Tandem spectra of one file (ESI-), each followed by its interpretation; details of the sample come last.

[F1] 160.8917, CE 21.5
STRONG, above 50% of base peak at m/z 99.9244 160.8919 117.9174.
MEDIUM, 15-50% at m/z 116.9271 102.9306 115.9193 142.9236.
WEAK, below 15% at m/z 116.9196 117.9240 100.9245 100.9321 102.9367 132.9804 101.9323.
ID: Reads as inorganic or metal-containing ion. (p = 0.80) The spectrum may be mixed. Retention time: 39.5 min.

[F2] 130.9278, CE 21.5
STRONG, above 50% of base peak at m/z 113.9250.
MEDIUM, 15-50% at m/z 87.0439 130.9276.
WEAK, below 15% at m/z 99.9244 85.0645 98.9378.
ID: Reads as inorganic or metal-containing ion. (p = 0.80). Retention time: 39.6 min.

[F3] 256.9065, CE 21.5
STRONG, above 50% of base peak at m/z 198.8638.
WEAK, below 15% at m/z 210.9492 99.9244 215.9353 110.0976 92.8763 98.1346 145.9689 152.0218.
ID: Reads as inorganic or metal-containing ion. This scan alone may not settle the call. (p = 0.78). Retention time: 39.4 min.

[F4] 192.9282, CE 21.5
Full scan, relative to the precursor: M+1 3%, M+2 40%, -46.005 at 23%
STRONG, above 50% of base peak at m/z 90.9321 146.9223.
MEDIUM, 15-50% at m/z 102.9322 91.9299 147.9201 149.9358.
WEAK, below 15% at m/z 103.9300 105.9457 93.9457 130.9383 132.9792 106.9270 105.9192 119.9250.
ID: Reads as inorganic or metal-containing ion. (p = 0.80). Retention time: 39.5 min.

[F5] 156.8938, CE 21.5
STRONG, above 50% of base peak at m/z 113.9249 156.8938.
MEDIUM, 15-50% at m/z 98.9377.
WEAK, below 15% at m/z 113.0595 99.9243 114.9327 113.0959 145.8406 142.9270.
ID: Reads as inorganic or metal-containing ion. (p = 0.80) The spectrum may be mixed. Retention time: 39.5 min.

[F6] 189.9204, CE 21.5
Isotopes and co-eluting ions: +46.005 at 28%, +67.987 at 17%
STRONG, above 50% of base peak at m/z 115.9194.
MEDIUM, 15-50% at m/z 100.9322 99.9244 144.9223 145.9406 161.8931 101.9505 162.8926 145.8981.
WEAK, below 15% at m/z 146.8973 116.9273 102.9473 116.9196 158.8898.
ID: Reads as inorganic or metal-containing ion. (p = 0.80). Retention time: 39.5 min.

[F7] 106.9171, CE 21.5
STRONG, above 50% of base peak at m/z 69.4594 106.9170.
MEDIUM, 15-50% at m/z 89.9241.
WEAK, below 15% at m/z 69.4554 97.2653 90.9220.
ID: Reads as inorganic or metal-containing ion. This scan alone may not settle the call. (p = 0.78). Retention time: 39.5 min.

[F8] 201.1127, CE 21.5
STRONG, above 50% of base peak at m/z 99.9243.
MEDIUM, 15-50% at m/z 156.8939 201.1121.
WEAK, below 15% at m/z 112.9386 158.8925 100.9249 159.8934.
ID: Reads as inorganic or metal-containing ion. This scan alone may not settle the call. (p = 0.78) The spectrum may be mixed. Retention time: 39.4 min.

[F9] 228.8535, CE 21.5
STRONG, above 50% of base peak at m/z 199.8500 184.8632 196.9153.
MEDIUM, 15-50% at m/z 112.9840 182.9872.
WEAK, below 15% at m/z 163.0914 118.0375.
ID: Reads as inorganic or metal-containing ion. (p = 0.80). Retention time: 39.5 min.

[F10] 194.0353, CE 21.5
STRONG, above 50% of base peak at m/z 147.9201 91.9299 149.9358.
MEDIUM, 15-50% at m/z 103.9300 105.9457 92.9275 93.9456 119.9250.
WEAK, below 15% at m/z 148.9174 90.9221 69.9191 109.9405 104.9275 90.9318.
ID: Reads as inorganic or metal-containing ion. (p = 0.80) The spectrum may be mixed. Retention time: 39.6 min.

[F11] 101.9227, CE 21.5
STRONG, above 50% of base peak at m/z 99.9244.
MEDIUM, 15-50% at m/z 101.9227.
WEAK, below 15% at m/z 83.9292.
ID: Reads as inorganic or metal-containing ion. This scan alone may not settle the call. (p = 0.78) The spectrum may be mixed. Retention time: 39.6 min.

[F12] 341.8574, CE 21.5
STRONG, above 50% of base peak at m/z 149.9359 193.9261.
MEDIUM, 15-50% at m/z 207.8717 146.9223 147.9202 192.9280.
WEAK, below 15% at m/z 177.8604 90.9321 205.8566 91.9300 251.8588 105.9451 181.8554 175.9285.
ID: Reads as inorganic or metal-containing ion. (p = 0.80). Retention time: 39.5 min.

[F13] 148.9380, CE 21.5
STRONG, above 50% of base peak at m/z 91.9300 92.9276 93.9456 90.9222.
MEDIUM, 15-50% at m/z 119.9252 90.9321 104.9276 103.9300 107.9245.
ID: Reads as inorganic or metal-containing ion. (p = 0.80) The spectrum may be mixed. Retention time: 39.6 min.

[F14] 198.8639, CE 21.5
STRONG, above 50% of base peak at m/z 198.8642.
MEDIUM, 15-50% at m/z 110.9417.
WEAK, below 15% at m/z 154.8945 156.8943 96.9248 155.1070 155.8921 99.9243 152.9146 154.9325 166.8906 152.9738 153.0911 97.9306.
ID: Reads as inorganic or metal-containing ion. (p = 0.80) The spectrum may be mixed. Retention time: 39.5 min.

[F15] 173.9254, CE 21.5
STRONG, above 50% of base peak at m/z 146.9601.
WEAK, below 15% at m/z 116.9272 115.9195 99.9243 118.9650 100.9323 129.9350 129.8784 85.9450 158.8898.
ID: Reads as inorganic or metal-containing ion. (p = 0.80). Retention time: 39.6 min.

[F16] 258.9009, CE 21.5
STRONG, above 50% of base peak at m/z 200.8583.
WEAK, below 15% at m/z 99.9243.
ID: Reads as inorganic or metal-containing ion. This scan alone may not settle the call. (p = 0.78). Retention time: 39.6 min.

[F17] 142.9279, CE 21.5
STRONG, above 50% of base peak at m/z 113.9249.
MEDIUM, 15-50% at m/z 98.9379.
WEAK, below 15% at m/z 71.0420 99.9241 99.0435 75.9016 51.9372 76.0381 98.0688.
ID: Reads as inorganic or metal-containing ion. (p = 0.80). Retention time: 39.5 min.

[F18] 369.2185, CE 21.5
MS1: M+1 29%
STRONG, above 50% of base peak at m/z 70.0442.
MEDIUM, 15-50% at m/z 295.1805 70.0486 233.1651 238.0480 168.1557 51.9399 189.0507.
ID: The ion is C22H29N2O3-. This scan alone may not settle the call. Much of the strong signal is not assigned to this ion. Retention time: 39.5 min.

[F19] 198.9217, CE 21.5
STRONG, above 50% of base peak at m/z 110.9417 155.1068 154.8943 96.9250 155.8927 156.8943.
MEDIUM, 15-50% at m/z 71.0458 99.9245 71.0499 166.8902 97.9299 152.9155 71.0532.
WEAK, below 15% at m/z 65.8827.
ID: Reads as inorganic or metal-containing ion. (p = 0.80) The spectrum may be mixed. Retention time: 39.5 min.

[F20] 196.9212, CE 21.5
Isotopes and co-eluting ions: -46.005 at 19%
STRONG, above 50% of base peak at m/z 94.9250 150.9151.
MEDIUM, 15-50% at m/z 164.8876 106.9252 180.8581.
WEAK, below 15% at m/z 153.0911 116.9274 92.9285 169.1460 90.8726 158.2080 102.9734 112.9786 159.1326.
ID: Reads as inorganic or metal-containing ion. (p = 0.80). Retention time: 39.5 min.

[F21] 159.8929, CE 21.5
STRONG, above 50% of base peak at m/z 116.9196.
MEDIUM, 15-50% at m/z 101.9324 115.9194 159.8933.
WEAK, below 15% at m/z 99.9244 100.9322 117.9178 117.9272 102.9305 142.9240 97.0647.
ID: Reads as inorganic or metal-containing ion. (p = 0.80) The spectrum may be mixed. Retention time: 39.5 min.

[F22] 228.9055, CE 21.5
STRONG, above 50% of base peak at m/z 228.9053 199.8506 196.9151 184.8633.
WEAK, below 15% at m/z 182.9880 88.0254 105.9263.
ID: Reads as inorganic or metal-containing ion. (p = 0.80). Retention time: 39.5 min.

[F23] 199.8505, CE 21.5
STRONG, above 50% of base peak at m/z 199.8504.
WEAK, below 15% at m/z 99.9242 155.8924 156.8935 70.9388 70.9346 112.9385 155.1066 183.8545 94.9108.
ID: Reads as inorganic or metal-containing ion. (p = 0.80). Retention time: 39.6 min.

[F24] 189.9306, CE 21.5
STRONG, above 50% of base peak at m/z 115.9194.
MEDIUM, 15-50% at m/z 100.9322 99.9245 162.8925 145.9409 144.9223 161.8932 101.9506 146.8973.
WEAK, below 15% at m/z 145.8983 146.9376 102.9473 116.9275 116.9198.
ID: Reads as inorganic or metal-containing ion. (p = 0.80) The spectrum may be mixed. Retention time: 39.5 min.

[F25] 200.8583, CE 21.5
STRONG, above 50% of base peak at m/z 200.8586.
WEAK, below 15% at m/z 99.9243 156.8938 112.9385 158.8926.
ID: Reads as inorganic or metal-containing ion. (p = 0.80). Retention time: 39.6 min.

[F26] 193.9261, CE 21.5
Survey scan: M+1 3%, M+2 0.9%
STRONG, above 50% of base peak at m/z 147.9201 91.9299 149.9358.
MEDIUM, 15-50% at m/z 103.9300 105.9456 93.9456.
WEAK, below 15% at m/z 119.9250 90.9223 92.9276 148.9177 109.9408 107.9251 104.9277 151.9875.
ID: Reads as inorganic or metal-containing ion. (p = 0.80). Retention time: 39.5 min.

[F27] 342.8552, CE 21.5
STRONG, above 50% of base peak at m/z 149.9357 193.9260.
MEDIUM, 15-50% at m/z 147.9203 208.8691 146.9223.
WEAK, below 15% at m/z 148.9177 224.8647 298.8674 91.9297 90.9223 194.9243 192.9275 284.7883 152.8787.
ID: Reads as inorganic or metal-containing ion. (p = 0.80). Retention time: 39.5 min.

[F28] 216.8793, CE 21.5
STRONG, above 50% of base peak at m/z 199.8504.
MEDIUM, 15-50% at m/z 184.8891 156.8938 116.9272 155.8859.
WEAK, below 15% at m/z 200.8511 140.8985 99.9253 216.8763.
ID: Reads as inorganic or metal-containing ion. (p = 0.80) The spectrum may be mixed. Retention time: 39.5 min.

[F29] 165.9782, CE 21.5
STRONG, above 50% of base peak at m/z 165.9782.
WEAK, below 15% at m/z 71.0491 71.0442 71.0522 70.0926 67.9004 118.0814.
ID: Reads as inorganic or metal-containing ion. This scan alone may not settle the call. (p = 0.78). Retention time: 39.5 min.

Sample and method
Sample origin: Solanum lycopersicum
Mass spectrometer: Thermo Q Exactive Plus Orbitrap
Preparation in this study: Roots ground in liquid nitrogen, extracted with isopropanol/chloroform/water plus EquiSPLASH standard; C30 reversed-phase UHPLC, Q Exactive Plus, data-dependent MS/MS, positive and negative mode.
Method: C30 reversed phase, negative mode
Strain: Moneymaker
Material: roots
Extract: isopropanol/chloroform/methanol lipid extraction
Treatment: control (no waterlogging)
Dataset: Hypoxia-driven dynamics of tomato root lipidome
